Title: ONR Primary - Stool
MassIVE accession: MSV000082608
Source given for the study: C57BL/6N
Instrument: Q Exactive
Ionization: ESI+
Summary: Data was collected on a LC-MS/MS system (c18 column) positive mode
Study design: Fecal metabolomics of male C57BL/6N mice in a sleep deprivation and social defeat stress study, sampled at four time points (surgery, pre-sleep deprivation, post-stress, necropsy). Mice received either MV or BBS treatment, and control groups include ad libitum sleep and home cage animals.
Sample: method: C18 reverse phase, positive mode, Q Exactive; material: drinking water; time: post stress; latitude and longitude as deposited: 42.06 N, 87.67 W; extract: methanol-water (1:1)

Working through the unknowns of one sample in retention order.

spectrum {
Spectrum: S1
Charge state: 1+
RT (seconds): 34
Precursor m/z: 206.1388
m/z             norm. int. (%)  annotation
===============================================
206.139         39              C9H20NO4+ precursor
188.128         27              C9H18NO3+ loss of H2O
141.979         8
116.052         7
102.055         15              C4H8NO2+ (piece *C(=O)NCCCO)
97.922          7
95.085          6               C7H11+
76.076          100             C3H10NO+
}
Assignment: [M+H]+ of C9H19NO4, probably Dexpanthenol, CC(C)(CO)C(O)C(=O)NCCCO. Class: Fatty Acyls.
Ranked candidates for C9H19NO4 [M+H]+: Dexpanthenol, CC(C)(CO)C(O)C(=O)NCCCO: 0.80 | other: 0.20

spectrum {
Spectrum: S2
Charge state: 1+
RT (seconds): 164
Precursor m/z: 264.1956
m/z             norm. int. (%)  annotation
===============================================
264.196         100             C16H26NO2+ precursor
172.133         40              C9H18NO2+ loss of C7H8
146.868         6
91.054          79              C7H7+
}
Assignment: Likely formula C16H25NO2 ([M+H]+, ion C16H26NO2+).
Ranked candidates for C16H25NO2 [M+H]+: 2-[1-benzyl-4-(2-hydroxyethyl)piperidin-4-yl]ethanol, OCCC1(CCO)CCN(Cc2ccccc2)CC1: 0.28 | other: 0.72

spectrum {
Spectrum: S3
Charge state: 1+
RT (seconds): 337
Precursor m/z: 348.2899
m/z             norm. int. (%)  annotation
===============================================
348.290         100             C22H38NO2+ precursor
212.237         23              C14H30N+
180.022         2
151.027         2
146.027         2
135.044         22              C8H7O2+
58.066          42              C3H8N+
}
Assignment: Likely formula C22H38NO2 ([M]+, ion C22H38NO2+).
Ranked candidates: (3-carboxyphenyl)methyl-dodecyl-dimethylazanium, CCCCCCCCCCCC[N+](C)(C)Cc1cccc(C(=O)O)c1 as [M]+: 0.21 | (4-carboxyphenyl)methyl-dodecyl-dimethylazanium, CCCCCCCCCCCC[N+](C)(C)Cc1ccc(C(=O)[O-])cc1 as [M]+: 0.04 | other: 0.75

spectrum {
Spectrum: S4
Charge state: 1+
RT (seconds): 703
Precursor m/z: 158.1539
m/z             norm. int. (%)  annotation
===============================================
158.154         100             C9H20NO+ precursor
131.060         4
117.959         5
102.091         42              C5H12NO+ loss of C4H8
90.977          5
82.098          2
57.070          5               C4H9+
50.918          2
}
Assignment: Likely formula C9H19NO ([M+H]+, ion C9H20NO+). This scan alone may not settle the call.
Ranked candidates for C9H19NO [M+H]+: N-tert-butyl-2,2-dimethylpropanamide, CC(C)(C)NC(=O)C(C)(C)C: 0.11 | N,N-dibutylformamide, CCCCN(C=O)CCCC: 0.06 | 3-(tert-butylamino)pentan-2-one, CCC(NC(C)(C)C)C(C)=O: 0.04 | other: 0.79
